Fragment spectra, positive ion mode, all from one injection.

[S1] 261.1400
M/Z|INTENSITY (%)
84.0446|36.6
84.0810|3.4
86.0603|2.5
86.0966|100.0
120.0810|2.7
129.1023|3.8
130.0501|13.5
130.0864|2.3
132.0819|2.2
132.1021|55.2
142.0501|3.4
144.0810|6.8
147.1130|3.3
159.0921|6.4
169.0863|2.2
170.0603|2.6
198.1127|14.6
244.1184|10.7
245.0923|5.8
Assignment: By mass alone: 132.1021 C6H14NO2+, 86.0966 C5H12N+, 84.0446 C4H6NO+. Commonly read as 86.0966 (leucine or isoleucine immonium), 84.0446 (glutamate or glutamine fragment), though other structures fit. It comes off at 0.9 min.

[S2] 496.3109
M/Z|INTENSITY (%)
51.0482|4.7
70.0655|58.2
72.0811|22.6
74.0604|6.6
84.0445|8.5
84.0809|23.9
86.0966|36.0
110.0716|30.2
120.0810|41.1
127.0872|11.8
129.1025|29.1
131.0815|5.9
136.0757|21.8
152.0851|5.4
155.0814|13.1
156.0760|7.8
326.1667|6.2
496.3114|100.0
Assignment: C22H43N5NaO6+; most likely C22H43N5O6 as [M+Na]+. No structure assigned. Class: Polypeptides. This ion alone may not settle the call. Confidence 0.89. It comes off at 1.1 min.

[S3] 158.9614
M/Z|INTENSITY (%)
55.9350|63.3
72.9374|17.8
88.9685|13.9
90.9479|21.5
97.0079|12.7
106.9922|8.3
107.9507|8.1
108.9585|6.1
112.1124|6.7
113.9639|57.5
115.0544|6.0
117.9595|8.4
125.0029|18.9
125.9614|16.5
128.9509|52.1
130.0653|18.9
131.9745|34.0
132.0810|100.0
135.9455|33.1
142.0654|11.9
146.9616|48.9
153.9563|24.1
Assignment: Reads as inorganic or metal-containing ion. Confidence 0.80. It comes off at 1.1 min.

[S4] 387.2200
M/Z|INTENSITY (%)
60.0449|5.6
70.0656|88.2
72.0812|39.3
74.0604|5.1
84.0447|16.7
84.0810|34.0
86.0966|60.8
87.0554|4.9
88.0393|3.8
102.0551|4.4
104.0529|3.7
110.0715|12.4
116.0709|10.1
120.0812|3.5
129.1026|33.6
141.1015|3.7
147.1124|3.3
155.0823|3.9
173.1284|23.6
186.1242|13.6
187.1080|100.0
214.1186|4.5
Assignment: By mass alone: 86.0966 C5H12N+, 72.0812 C4H10N+, 70.0656 C4H8N+. Commonly read as 86.0966 (leucine or isoleucine immonium), 70.0656 (proline immonium), though other structures fit. It comes off at 1.1 min.

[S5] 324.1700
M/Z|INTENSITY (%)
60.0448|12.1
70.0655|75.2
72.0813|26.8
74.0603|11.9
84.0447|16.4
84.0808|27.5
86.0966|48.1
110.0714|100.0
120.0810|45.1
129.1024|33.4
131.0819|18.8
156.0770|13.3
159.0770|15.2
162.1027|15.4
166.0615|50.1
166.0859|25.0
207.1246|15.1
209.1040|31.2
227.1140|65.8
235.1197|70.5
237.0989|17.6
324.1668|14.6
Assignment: By mass alone: 110.0714 C5H8N3+, 86.0966 C5H12N+, 70.0655 C4H8N+. Commonly read as 110.0714 (histidine immonium), 86.0966 (leucine or isoleucine immonium), 70.0655 (proline immonium), though other structures fit. It comes off at 1.0 min.

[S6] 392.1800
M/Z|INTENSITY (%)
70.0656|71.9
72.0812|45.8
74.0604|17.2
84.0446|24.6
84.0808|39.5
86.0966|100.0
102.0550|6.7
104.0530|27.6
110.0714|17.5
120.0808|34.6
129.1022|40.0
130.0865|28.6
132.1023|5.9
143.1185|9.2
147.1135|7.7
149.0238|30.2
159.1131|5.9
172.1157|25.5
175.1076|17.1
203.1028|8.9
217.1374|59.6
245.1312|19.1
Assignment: By mass alone: 86.0966 C5H12N+, 72.0812 C4H10N+, 70.0656 C4H8N+. Commonly read as 86.0966 (leucine or isoleucine immonium), 70.0656 (proline immonium), though other structures fit. It comes off at 1.1 min.

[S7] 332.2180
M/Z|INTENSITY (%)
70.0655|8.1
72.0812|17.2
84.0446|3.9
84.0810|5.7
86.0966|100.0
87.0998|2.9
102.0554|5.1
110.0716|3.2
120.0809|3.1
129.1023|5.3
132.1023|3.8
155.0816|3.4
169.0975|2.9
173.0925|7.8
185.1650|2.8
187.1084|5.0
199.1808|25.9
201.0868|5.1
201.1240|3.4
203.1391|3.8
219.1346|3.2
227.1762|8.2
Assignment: Fragments: 227.1762 C12H23N2O2+, 199.1808 C11H23N2O+, 173.0925 C7H13N2O3+, 86.0966 C5H12N+, 72.0812 C4H10N+, 70.0655 C4H8N+. C15H30N3O5+; most likely C15H29N3O5 as [M+H]+. No structure assigned. Class: Polypeptides. Confidence 0.97. It comes off at 1.1 min.
Structure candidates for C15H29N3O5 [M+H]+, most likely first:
0.09 Ile-Ile-Ser, CCC(C)C(N)C(=O)NC(C(=O)NC(CO)C(=O)O)C(C)CC
0.08 Ile-Leu-Ser, CCC(C)C(N)C(=O)NC(CC(C)C)C(=O)NC(CO)C(=O)O
0.07 Leu-Ile-Ser, CCC(C)C(NC(=O)C(N)CC(C)C)C(=O)NC(CO)C(=O)O
0.05 Leu-Leu-Ser, CC(C)CC(N)C(=O)NC(CC(C)C)C(=O)NC(CO)C(=O)O
0.71 none of these

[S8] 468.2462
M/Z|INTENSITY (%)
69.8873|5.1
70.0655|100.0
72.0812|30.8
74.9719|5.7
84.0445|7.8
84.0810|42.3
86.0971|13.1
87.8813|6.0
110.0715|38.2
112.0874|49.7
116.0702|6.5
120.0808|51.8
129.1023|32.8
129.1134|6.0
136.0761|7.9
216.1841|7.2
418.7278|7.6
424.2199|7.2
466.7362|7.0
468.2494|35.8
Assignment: Tentative composition C21H34N5O7+. This ion alone may not settle the call. Confidence 0.81. It comes off at 0.9 min.

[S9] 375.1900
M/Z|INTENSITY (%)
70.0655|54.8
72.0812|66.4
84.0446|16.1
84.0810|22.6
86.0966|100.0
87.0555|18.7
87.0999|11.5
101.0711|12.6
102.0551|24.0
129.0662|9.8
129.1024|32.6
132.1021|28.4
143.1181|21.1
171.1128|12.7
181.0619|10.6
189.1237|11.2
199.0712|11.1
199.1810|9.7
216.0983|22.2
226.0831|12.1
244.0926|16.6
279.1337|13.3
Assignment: C15H27N4O7+; most likely C15H26N4O7 as [M+H]+. No structure assigned. Confidence 0.77. It comes off at 0.9 min.
Structure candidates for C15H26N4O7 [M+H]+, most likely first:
0.07 Gln-Asp-Ile, CCC(C)C(NC(=O)C(CC(=O)O)NC(=O)C(N)CCC(N)=O)C(=O)O
0.03 Asn-Glu-Ile, CCC(C)C(NC(=O)C(CCC(=O)O)NC(=O)C(N)CC(N)=O)C(=O)O
0.90 none of these

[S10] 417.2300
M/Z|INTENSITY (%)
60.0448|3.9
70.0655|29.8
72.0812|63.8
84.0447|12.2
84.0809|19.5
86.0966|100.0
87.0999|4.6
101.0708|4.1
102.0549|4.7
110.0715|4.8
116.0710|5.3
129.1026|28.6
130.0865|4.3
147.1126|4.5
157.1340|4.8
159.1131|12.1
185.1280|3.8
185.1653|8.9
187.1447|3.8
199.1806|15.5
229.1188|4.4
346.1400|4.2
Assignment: Tentative formulas, best first: C23H34N2O3P+ (score 0.43, explains 88%). By mass alone: 86.0966 C5H12N+, 72.0812 C4H10N+, 70.0655 C4H8N+. Commonly read as 86.0966 (leucine or isoleucine immonium), 70.0655 (proline immonium), though other structures fit. It comes off at 1.1 min.

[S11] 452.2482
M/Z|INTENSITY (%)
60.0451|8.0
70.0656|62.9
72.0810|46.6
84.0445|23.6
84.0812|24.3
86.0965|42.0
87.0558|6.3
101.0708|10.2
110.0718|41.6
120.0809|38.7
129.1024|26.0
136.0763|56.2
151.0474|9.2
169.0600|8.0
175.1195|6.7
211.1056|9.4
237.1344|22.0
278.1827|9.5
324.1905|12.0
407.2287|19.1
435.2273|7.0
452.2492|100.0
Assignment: Assigned ions: 136.0763 C8H10NO+, 72.0810 C4H10N+, 70.0656 C4H8N+. C19H35N5NaO6+; most likely C19H35N5O6 as [M+Na]+. No structure assigned. Confidence 0.73. It comes off at 0.9 min.

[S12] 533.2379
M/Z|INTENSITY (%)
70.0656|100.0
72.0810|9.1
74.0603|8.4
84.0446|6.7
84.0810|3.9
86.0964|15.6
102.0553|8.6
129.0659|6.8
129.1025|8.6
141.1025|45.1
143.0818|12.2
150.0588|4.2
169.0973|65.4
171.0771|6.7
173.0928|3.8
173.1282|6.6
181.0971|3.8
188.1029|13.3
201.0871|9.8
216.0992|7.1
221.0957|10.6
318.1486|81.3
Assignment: Fragments: 318.1486 C13H24N3O4S+, 169.0973 C8H13N2O2+, 70.0656 C4H8N+. C21H37N6O8S+; most likely C21H36N6O8S as [M+H]+. No structure assigned. Confidence 0.76. It comes off at 1.0 min.
Structure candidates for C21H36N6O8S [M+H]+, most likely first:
0.11 CSCCC(NC(=O)C(C)NC(=O)C1CCCN1C(=O)C(NC(=O)C(N)CC(N)=O)C(C)O)C(=O)O (in silico)
0.89 none of these

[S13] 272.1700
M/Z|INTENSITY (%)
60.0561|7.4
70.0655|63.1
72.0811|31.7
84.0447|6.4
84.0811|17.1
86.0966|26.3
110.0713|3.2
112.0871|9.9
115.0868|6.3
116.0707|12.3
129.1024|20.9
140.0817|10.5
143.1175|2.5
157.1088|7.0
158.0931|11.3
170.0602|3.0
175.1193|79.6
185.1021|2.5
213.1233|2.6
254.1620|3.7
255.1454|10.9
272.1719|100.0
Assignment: By mass alone: 86.0966 C5H12N+, 72.0811 C4H10N+, 70.0655 C4H8N+. Commonly read as 86.0966 (leucine or isoleucine immonium), 70.0655 (proline immonium), though other structures fit. It comes off at 1.0 min.

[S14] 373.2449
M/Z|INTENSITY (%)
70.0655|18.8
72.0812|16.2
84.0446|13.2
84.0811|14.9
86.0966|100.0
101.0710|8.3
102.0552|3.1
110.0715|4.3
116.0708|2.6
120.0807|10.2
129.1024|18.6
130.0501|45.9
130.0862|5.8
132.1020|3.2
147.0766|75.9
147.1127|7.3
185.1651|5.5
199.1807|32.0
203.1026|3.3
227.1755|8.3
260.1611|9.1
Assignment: Peaks explained: 147.0766 C5H11N2O3+, 86.0966 C5H12N+. [M+H]+ of C17H32N4O5; a weak lead is Ile-Ile-Gln, CCC(C)C(N)C(=O)NC(C(=O)NC(CCC(N)=O)C(=O)O)C(C)CC or something close to it. Confidence 0.52. It comes off at 1.0 min.
Structure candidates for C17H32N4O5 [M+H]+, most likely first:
0.12 Ile-Ile-Gln, CCC(C)C(N)C(=O)NC(C(=O)NC(CCC(N)=O)C(=O)O)C(C)CC
0.04 Ile-Leu-Gln, CCC(C)C(N)C(=O)NC(CC(C)C)C(=O)NC(CCC(N)=O)C(=O)O
0.03 Leu-Leu-Gln, CC(C)CC(N)C(=O)NC(CC(C)C)C(=O)NC(CCC(N)=O)C(=O)O
0.81 none of these

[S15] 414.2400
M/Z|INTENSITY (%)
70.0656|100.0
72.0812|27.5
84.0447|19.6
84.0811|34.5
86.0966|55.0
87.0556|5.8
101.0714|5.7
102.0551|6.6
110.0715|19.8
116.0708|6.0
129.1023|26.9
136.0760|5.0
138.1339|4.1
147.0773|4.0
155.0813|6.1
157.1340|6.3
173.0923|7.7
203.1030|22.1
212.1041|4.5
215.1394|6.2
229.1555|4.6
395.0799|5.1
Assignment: Tentative formulas, best first: C23H32N3O4+ (score 0.11, explains 97%). By mass alone: 86.0966 C5H12N+, 84.0811 C5H10N+, 70.0656 C4H8N+. Commonly read as 86.0966 (leucine or isoleucine immonium), 84.0811 (lysine or pipecolate immonium), 70.0656 (proline immonium), though other structures fit. It comes off at 1.1 min.

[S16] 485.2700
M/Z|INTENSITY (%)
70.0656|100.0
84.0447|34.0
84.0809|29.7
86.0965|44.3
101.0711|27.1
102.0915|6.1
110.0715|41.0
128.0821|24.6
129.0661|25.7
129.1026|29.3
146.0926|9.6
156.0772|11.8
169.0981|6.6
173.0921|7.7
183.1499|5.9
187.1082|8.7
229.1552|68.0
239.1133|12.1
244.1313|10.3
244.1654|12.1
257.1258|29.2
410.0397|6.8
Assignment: C21H37N6O7+; most likely C21H36N6O7 as [M+H]+. No structure assigned. Confidence 0.86. It comes off at 1.0 min.

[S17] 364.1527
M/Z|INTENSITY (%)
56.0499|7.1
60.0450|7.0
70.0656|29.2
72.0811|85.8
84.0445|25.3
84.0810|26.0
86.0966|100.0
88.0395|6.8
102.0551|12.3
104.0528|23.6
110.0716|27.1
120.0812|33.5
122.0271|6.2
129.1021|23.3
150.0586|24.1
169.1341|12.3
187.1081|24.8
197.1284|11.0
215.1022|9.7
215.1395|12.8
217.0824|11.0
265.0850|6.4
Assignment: C14H26N3O6S+; most likely C14H25N3O6S as [M+H]+. No structure assigned. A better scan would help confirm this. Confidence 0.89. It comes off at 0.9 min.

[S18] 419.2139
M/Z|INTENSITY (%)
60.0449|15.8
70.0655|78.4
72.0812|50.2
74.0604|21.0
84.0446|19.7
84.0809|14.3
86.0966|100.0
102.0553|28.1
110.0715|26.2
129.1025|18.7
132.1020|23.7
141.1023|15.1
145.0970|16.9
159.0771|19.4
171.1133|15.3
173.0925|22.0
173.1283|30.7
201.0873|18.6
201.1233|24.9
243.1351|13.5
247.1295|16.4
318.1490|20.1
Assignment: C17H31N4O8+; most likely C17H30N4O8 as [M+H]+. No structure assigned. A better scan would help confirm this. Confidence 0.92. It comes off at 0.9 min.

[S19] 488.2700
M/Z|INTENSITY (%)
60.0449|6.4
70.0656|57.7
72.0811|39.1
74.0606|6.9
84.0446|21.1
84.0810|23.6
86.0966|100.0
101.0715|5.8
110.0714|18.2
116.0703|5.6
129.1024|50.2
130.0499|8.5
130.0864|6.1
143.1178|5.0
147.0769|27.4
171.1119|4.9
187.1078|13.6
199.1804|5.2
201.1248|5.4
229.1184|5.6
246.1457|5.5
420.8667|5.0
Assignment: Main product ions: 86.0966 C5H12N+, 70.0656 C4H8N+. Tentative composition C21H38N5O8+. Confidence 0.68. It comes off at 1.1 min.

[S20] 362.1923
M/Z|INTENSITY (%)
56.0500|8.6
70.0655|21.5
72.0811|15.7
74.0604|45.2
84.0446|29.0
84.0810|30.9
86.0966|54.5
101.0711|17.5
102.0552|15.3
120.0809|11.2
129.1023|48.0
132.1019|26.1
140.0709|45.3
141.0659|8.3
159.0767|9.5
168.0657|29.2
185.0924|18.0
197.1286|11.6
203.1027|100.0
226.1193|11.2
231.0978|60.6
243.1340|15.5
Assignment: Assigned ions: 231.0978 C9H15N2O5+, 203.1027 C8H15N2O4+, 140.0709 C7H10NO2+, 86.0966 C5H12N+, 84.0810 C5H10N+, 74.0604 C3H8NO+. [M+H]+ of C15H27N3O7; a weak lead is Thr-Glu-Ile, CCC(C)C(NC(=O)C(CCC(=O)O)NC(=O)C(N)C(C)O)C(=O)O or something close to it. Class: Polypeptides. Confidence 0.51. It comes off at 1.0 min.
Structure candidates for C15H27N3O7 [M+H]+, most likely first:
0.25 Thr-Glu-Leu, CC(C)CC(NC(=O)C(CCC(=O)O)NC(=O)C(N)C(C)O)C(=O)O
0.09 Thr-Glu-Ile, CCC(C)C(NC(=O)C(CCC(=O)O)NC(=O)C(N)C(C)O)C(=O)O
0.66 none of these

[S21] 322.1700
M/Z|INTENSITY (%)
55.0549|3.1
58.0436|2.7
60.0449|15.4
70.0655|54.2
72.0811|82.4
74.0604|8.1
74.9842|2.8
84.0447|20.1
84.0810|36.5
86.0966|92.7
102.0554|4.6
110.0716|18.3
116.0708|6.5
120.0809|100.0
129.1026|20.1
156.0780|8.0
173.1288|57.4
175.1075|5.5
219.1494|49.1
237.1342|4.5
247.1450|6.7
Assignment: By mass alone: 120.0809 C8H10N+, 86.0966 C5H12N+, 72.0811 C4H10N+. Commonly read as 120.0809 (phenylalanine immonium), 86.0966 (leucine or isoleucine immonium), though other structures fit. It comes off at 0.9 min.

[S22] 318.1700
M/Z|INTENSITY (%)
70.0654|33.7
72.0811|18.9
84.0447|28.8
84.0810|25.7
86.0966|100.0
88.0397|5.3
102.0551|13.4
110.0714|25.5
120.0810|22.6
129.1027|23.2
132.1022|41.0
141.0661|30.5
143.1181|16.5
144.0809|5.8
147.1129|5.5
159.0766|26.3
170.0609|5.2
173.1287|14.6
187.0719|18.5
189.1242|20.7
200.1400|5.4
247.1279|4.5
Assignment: By mass alone: 132.1022 C6H14NO2+, 86.0966 C5H12N+, 70.0654 C4H8N+. Commonly read as 86.0966 (leucine or isoleucine immonium), 70.0654 (proline immonium), though other structures fit. It comes off at 0.9 min.

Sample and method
Organism: Mus musculus
Acquired on: Q Exactive
Sample: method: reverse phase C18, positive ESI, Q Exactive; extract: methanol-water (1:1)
Project: ABX 3D Mouse Plates 1-16
Tags: 3DMouse
